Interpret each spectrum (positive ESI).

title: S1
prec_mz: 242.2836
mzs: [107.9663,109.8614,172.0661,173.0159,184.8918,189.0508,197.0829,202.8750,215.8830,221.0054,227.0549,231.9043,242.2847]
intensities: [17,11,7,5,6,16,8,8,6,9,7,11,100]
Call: Ion formula probably C16H36N+. It comes off at 773 s.

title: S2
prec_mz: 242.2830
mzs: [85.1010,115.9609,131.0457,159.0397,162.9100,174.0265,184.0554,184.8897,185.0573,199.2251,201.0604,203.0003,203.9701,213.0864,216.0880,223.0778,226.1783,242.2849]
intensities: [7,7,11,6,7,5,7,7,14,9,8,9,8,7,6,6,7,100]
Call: Ion formula probably C16H36N+. A better scan would help confirm this. It comes off at 773 s.

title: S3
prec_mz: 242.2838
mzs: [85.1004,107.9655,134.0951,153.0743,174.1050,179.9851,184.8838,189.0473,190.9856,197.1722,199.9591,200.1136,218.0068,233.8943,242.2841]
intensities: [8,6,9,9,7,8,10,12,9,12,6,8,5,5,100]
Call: Ion formula probably C16H36N+. It comes off at 779 s.

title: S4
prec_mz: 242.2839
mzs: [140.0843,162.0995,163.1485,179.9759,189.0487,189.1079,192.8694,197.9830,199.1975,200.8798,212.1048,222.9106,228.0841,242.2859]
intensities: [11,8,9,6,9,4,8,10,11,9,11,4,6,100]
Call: Ion formula probably C16H36N+. A better scan would help confirm this. It comes off at 780 s.

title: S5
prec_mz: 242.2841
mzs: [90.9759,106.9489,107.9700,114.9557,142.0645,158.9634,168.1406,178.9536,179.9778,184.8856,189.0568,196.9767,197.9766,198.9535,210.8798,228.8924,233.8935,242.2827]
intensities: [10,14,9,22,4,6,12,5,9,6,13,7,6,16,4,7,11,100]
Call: Ion formula probably C16H36N+. It comes off at 783 s.

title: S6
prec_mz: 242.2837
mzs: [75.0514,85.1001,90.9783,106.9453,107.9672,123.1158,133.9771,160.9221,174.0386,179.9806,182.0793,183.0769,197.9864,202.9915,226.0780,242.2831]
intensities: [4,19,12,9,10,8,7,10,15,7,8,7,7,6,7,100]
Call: Ion formula probably C16H36N+. It comes off at 786 s.

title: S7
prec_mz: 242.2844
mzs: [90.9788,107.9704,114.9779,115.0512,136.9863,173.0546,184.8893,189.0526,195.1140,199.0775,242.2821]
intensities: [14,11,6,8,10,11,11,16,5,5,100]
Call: Ion formula probably C16H36N+. It comes off at 789 s.

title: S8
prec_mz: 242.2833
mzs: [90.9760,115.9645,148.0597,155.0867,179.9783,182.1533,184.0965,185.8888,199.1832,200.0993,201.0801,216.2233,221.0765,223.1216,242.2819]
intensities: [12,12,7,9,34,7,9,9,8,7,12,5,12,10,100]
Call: Composition C16H36N+; not identified further. A better scan would help confirm this. It comes off at 792 s.

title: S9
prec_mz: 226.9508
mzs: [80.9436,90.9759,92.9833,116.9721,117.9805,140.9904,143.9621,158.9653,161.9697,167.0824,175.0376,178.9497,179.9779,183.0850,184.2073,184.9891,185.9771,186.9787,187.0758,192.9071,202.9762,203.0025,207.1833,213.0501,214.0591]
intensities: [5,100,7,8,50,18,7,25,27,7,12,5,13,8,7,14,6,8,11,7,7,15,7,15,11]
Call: Likely inorganic or metal-containing ion. (p = 0.80). It comes off at 794 s.

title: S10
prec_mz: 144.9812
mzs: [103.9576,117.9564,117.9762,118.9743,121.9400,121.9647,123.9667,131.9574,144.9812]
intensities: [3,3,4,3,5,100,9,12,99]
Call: Likely inorganic or metal-containing ion. (p = 0.80). It comes off at 796 s.

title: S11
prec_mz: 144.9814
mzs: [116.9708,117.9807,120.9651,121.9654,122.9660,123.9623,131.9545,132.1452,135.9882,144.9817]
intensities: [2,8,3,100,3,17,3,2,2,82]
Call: Likely inorganic or metal-containing ion. (p = 0.80). It comes off at 797 s.

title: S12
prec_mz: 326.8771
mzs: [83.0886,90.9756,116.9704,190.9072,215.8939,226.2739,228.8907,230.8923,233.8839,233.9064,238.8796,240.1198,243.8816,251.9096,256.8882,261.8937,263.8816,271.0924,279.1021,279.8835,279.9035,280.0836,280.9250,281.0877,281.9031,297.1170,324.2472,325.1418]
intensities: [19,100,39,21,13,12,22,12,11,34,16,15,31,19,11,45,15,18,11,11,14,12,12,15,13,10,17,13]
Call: Likely inorganic or metal-containing ion. A better scan would help confirm this. (p = 0.73). It comes off at 799 s.

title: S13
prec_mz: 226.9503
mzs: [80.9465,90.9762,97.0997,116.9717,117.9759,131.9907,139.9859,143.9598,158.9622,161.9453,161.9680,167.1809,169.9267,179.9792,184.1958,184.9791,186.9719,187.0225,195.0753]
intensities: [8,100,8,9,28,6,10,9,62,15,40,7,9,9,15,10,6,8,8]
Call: Likely inorganic or metal-containing ion. (p = 0.80). It comes off at 801 s.

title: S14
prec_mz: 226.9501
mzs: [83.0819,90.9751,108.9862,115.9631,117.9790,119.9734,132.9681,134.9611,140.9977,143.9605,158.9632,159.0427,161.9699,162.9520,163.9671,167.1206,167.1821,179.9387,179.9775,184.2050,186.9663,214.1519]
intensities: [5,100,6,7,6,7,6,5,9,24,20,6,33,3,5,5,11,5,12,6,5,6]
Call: Reads as salt cluster ion (C3H3O6Na4+). (p = 0.97). It comes off at 802 s.

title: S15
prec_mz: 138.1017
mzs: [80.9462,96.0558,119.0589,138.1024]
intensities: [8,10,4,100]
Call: Ion formula probably C7H12N3+. A better scan would help confirm this. It comes off at 803 s.

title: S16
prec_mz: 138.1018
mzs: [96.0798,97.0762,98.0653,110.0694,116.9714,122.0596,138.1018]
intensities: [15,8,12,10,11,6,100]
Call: Composition C7H12N3+; not identified further. A better scan would help confirm this. It comes off at 804 s.

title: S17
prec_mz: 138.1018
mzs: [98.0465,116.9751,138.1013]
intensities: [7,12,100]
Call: Composition C7H12N3+; not identified further. A better scan would help confirm this. It comes off at 806 s.

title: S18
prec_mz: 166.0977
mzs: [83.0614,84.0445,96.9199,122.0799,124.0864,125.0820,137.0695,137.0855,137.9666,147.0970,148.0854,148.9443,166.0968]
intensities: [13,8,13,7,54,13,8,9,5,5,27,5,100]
assignment: ["C4H7N2+ loss of C4H5NO","C4H6NO+ loss of C4H6N2",null,null,"C6H10N3+ loss of C2H2O",null,"C7H9N2O+ loss of CH3N",null,null,null,"C8H10N3+ loss of H2O",null,"precursor"]
Call: Likely formula C8H11N3O ([M+H]+, ion C8H12N3O+). A better scan would help confirm this. (p = 0.79). It comes off at 812 s.
Structure candidates for C8H11N3O [M+H]+, most likely first: N-(2,5-dimethylpyrimidin-4-yl)acetamide, CC(=O)Nc1nc(C)ncc1C (in silico), p=0.07; CC(=O)Nc1cnc(C)nc1C (in silico), p=0.03; CC(=O)Nc1nc(C)cnc1C (in silico), p=0.03; other, p=0.87

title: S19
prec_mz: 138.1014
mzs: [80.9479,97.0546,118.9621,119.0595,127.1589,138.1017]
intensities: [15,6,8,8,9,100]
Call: Ion formula probably C7H12N3+. A better scan would help confirm this. It comes off at 812 s.

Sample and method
Species: Citrus sinensis
Instrument: maXis 4G
Preparation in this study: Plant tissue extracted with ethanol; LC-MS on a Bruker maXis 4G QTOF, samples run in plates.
Material: Budwood
Hlb disease rating: 5
Strain: Hamlin
Health: Sick
Genotype: rootstock: Swingle
Study: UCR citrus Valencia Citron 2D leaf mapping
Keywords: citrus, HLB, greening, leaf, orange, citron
